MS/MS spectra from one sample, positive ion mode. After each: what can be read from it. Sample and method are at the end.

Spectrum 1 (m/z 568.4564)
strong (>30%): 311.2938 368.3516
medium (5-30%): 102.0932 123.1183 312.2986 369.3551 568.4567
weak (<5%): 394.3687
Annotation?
Likely formula C33H61NO6 ([M+H]+, ion C33H62NO6+). This scan alone may not settle the call. RT 7.3 min.
Structure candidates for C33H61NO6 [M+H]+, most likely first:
CCCCCCCCCCCCCCCCCC(=O)OCCN1C(C)(C)CC(OC(=O)CCC(=O)O)CC1(C)C (in silico), p=0.18
something else, p=0.82

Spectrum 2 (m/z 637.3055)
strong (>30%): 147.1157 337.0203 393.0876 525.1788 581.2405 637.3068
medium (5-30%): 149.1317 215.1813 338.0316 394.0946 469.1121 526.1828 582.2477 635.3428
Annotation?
Formula: undetermined. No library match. RT 7.6 min.

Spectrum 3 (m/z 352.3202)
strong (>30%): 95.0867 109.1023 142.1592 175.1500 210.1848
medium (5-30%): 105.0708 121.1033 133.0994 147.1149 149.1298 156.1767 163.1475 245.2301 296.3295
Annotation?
Tentative composition C22H42NO2+. This scan alone may not settle the call. RT 7.0 min.

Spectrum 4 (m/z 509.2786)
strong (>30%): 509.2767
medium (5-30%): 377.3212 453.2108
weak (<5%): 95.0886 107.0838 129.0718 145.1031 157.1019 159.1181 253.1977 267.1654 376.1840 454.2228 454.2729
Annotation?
By mass alone: 159.1181 C12H15+, 157.1019 C12H13+. Formula: undetermined. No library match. RT 6.8 min.

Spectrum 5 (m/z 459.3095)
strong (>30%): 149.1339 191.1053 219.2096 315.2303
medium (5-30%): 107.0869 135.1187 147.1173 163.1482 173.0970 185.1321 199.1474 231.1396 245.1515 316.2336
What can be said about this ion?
Composition C28H43O5+; not identified further. This scan alone may not settle the call. RT 7.3 min.

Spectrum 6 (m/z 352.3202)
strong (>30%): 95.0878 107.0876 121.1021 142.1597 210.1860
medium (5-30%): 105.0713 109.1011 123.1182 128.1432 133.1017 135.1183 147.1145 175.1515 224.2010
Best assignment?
Tentative composition C22H42NO2+. This scan alone may not settle the call. RT 7.0 min.

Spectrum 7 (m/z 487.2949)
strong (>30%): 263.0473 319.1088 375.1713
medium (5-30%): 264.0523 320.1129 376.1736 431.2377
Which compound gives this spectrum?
[M+H]+ of C29H43O4P; best candidate, uncertain: CC(C)(C)c1cc2c(c(C(C)(C)C)c1)OP(=O)(O)Oc1c(cc(C(C)(C)C)cc1C(C)(C)C)C2. Class: Organic phosphoric acids and derivatives. RT 6.8 min.
Structure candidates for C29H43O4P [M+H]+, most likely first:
CC(C)(C)c1cc2c(c(C(C)(C)C)c1)OP(=O)(O)Oc1c(cc(C(C)(C)C)cc1C(C)(C)C)C2, p=0.58
something else, p=0.42

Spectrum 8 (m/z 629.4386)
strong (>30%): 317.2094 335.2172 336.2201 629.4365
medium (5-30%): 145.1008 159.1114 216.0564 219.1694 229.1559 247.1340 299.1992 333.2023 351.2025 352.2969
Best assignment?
Tentative composition C36H62NaO7+. This scan alone may not settle the call. RT 7.8 min.

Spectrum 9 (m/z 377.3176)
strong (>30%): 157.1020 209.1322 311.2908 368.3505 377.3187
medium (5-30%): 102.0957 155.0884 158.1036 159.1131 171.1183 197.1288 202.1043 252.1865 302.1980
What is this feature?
Tentative composition C28H41+. This scan alone may not settle the call. Some main peaks are unassigned, so the spectrum may be mixed. RT 7.1 min.

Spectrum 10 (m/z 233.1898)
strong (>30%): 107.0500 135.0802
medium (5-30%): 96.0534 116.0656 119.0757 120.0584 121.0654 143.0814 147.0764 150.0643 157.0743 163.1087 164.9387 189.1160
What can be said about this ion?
Tentative composition C16H25O+. This scan alone may not settle the call. RT 6.3 min.

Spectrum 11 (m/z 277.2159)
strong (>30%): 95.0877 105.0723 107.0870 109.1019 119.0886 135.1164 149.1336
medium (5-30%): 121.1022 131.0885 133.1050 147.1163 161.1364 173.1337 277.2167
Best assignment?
Composition C18H29O2+; not identified further. RT 6.2 min.

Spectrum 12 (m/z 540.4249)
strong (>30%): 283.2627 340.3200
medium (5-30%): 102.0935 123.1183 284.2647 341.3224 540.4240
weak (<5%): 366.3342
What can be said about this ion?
Main product ions: 340.3200 C21H42NO2+, 283.2627 C18H35O2+. Likely formula C31H57NO6 ([M+H]+, ion C31H58NO6+). Class: Fatty Acyls. RT 6.8 min.
Structure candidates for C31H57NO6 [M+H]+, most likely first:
CCCCCCCCCCCCCCCC(=O)OCCN1C(C)(C)CC(OC(=O)CCC(=O)O)CC1(C)C (in silico), p=0.23
something else, p=0.77

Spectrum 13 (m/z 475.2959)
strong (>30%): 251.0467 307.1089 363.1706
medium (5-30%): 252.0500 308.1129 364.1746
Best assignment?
Fragments: 307.1089 C16H20O4P+, 251.0467 C12H12O4P+. Likely formula C28H43O4P ([M+H]+, ion C28H44O4P+). Class: Organic phosphoric acids and derivatives. RT 7.0 min.
Structure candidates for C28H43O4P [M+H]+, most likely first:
bis(2,4-ditert-butylphenyl) hydrogen phosphate, CC(C)(C)c1ccc(OP(=O)(O)Oc2ccc(C(C)(C)C)cc2C(C)(C)C)c(C(C)(C)C)c1, p=0.30
bis(2,6-ditert-butylphenyl) hydrogen phosphate, CC(C)(C)c1cccc(C(C)(C)C)c1OP(=O)(O)Oc1c(C(C)(C)C)cccc1C(C)(C)C, p=0.07
CC(C)(C)CC(C)(C)c1ccc(OP(=O)(O)Oc2ccc(C(C)(C)CC(C)(C)C)cc2)cc1, p=0.04
bis(3,5-ditert-butylphenyl) hydrogen phosphate, CC(C)(C)c1cc(OP(=O)(O)Oc2cc(C(C)(C)C)cc(C(C)(C)C)c2)cc(C(C)(C)C)c1, p=0.03
something else, p=0.56

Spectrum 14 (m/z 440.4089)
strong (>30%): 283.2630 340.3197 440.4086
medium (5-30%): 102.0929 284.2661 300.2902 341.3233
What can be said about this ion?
Composition C27H54NO3+; not identified further. This scan alone may not settle the call. RT 6.7 min.

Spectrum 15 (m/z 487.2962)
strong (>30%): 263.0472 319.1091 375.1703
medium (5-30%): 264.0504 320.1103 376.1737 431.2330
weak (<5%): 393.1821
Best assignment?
Likely formula C29H43O4P ([M+H]+, ion C29H44O4P+). This scan alone may not settle the call. RT 6.8 min.
Structure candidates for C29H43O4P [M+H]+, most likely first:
CC(C)(C)c1cc2c(c(C(C)(C)C)c1)OP(=O)(O)Oc1c(cc(C(C)(C)C)cc1C(C)(C)C)C2, p=0.17
something else, p=0.83

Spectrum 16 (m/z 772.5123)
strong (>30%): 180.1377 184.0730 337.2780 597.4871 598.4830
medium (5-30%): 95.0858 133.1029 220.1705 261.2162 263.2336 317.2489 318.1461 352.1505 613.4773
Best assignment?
Fragments: 220.1705 C14H22NO+, 184.0730 C5H15NO4P+, 180.1377 C11H18NO+. Likely the lipid PS 35:3 (C41H74NO10P, [M+H]+). RT 7.9 min.

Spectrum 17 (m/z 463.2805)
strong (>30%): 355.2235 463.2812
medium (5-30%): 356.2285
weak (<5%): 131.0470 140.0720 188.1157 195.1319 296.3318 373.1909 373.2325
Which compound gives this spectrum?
Tentative composition C28H40NaO4+. This scan alone may not settle the call. RT 7.8 min.
Structure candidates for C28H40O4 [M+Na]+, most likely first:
Jiangxienone, CC(C)C(C)C=CC(C)C1CCC2C(=CC(=O)OC3(C)CCC=CC3=O)C(=O)CCC21C, p=0.22
something else, p=0.78

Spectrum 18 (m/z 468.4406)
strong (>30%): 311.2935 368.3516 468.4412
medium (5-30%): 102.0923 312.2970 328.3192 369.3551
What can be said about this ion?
Peaks explained: 368.3516 C23H46NO2+, 311.2935 C20H39O2+, 102.0923 C5H12NO+. [M+H]+ of C29H57NO3; a weak lead is CCCCCCCCCCCCCCCCCC(=O)OCCN1C(C)(C)CC(O)CC1(C)C or something close to it. Class: Fatty Acyls. RT 7.2 min.
Structure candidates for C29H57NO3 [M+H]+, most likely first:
CCCCCCCCCCCCCCCCCC(=O)OCCN1C(C)(C)CC(O)CC1(C)C, p=0.63
something else, p=0.37

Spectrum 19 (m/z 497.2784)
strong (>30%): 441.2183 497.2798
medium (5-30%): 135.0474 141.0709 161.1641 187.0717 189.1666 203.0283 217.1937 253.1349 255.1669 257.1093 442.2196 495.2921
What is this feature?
Precursor loses C4H8 to 441.2183. By mass alone: 141.0709 C11H9+. Formula: undetermined. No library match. RT 7.1 min.

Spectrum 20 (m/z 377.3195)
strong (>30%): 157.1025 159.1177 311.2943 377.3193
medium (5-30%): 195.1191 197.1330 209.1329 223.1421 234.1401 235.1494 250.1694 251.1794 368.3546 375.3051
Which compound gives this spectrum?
Tentative composition C28H41+. This scan alone may not settle the call. RT 6.9 min.

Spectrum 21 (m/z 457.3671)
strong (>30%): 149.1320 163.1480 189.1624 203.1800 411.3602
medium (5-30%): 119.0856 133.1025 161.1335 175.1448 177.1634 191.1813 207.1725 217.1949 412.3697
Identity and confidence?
Likely formula C30H48O3 ([M+H]+, ion C30H49O3+). RT 7.2 min.

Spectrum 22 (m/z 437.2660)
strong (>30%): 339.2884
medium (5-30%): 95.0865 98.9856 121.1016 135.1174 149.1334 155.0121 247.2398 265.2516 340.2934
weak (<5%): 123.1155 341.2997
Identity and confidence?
A weak lead: LPA 18:1, C21H41O7P, [M+H]+. This scan alone may not settle the call. RT 6.4 min.

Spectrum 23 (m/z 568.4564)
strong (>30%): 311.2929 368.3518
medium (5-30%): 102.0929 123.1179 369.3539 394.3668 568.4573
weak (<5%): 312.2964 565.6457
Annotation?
Likely formula C33H61NO6 ([M+H]+, ion C33H62NO6+). This scan alone may not settle the call. RT 7.3 min.
Structure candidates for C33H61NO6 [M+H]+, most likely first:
CCCCCCCCCCCCCCCCCC(=O)OCCN1C(C)(C)CC(OC(=O)CCC(=O)O)CC1(C)C (in silico), p=0.18
something else, p=0.82

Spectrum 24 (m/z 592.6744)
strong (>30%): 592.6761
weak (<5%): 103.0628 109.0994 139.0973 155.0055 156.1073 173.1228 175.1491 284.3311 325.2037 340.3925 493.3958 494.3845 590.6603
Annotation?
Tentative composition C41H86N+. RT 7.5 min.

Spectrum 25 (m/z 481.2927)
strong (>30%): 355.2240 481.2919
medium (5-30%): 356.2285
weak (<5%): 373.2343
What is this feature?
Likely formula C28H42O5 ([M+Na]+, ion C28H42NaO5+). RT 7.3 min.
Structure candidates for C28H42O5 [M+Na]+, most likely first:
Chaxine B, CC(C)C(C)C=CC(C)C1CCC2C(=CC(=O)OC3(C)CCC(O)CC3=O)C(=O)CCC21C, p=0.30
CC(C)C(C)C=CC(C)C1CCC2C(=CC(=O)OC3CCC(C)(O)C(=O)C3)C(=O)CCC21C, p=0.03
something else, p=0.67

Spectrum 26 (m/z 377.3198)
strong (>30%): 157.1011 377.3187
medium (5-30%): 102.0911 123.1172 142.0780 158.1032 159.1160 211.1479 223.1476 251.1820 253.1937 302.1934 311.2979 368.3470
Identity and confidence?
Likely formula C28H44O2 ([M+H-2H2O]+, ion C28H41+). This scan alone may not settle the call. RT 7.1 min.
Structure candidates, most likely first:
1alpha-hydroxyvitamin D2, C=C1C(=CC=C2CCCC3(C)C2CCC3C(C)C=CC(C)C(C)C)CC(O)CC1O as [M+H-2H2O]+, p=0.34
Cc1c2c(cc3c1CCC1(C)C3CCC1C(C)C=CC(C)C(C)C)CCC=C2 as [M+H]+, p=0.04
something else, p=0.62

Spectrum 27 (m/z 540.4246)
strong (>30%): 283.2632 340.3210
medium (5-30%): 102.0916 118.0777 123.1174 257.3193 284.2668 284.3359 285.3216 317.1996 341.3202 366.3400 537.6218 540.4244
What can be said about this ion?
Likely formula C31H57NO6 ([M+H]+, ion C31H58NO6+). Class: Fatty Acyls. RT 6.8 min.
Structure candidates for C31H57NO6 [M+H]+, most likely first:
CCCCCCCCCCCCCCCC(=O)OCCN1C(C)(C)CC(OC(=O)CCC(=O)O)CC1(C)C (in silico), p=0.23
something else, p=0.77

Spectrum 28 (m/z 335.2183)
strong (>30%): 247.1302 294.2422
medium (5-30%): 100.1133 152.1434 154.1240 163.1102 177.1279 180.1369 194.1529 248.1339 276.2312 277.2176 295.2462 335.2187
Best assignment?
A weak lead: FA 18:2;O2, C18H32O4, [M+Na]+. RT 6.1 min.

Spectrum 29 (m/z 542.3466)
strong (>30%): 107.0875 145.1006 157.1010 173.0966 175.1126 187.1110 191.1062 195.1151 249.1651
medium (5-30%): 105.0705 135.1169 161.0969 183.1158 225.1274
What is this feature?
Tentative composition C32H48NO6+. This scan alone may not settle the call. RT 6.6 min.

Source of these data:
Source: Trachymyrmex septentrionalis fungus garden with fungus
Mass spectrometer: maXis
Study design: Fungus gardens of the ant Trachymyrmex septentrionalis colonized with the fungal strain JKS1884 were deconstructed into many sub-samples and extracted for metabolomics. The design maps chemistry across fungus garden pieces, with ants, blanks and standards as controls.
Material: fungus garden
Strain: JKS1884
Method: C18 reverse phase, ESI positive, maXis Q-TOF
Extract: dichloromethane-methanol 2:1
Data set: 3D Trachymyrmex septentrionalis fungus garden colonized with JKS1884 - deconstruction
